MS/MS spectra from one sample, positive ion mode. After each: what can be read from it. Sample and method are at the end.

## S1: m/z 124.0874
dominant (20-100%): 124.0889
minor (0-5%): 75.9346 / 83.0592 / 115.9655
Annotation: Best ion formula, uncertain: C6H10N3+. This scan alone may not settle the call. tR 656 s.

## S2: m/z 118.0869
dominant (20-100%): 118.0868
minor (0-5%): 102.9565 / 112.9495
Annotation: The ion is C5H12NO2+. tR 680 s.

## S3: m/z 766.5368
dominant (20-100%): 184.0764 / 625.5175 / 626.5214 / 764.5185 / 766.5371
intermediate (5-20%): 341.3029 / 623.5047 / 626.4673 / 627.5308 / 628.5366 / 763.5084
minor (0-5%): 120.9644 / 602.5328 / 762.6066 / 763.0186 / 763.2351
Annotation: The ion is C43H77NO8P+. tR 714 s.

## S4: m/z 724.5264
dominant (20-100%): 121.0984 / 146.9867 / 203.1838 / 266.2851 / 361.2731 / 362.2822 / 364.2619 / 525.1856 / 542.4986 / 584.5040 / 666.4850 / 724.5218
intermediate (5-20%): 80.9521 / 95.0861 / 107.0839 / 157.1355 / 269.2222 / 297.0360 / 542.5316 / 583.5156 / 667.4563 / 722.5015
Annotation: Formula: undetermined. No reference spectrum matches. tR 715 s.

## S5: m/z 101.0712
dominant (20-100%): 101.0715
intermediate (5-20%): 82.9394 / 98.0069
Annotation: Best ion formula, uncertain: C4H9N2O+. tR 723 s.

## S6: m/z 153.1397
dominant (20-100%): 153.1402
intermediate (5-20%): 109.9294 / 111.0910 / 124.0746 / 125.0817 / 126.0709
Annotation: Best ion formula, uncertain: C9H17N2+. This scan alone may not settle the call. tR 724 s.

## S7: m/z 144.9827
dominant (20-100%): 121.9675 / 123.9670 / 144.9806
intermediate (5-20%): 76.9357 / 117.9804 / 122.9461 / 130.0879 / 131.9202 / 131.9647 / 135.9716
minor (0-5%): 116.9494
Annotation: Likely inorganic or metal-containing ion. tR 725 s.

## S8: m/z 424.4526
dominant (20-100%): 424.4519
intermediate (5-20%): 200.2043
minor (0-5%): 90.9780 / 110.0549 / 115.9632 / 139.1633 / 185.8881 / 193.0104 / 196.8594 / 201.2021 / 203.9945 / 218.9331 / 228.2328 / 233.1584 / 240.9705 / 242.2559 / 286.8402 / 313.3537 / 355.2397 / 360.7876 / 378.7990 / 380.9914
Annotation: Best ion formula, uncertain: C28H58NO+. This scan alone may not settle the call. tR 731 s.

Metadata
Organism or sample type: Mus musculus
Instrument: Bruker impact HD (Q-TOF)
Preparation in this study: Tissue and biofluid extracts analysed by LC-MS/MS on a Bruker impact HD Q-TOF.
Sample: treatment: poly(I:C) (maternal immune stimulation); time: embryonic day 17.5; material: serum
Title: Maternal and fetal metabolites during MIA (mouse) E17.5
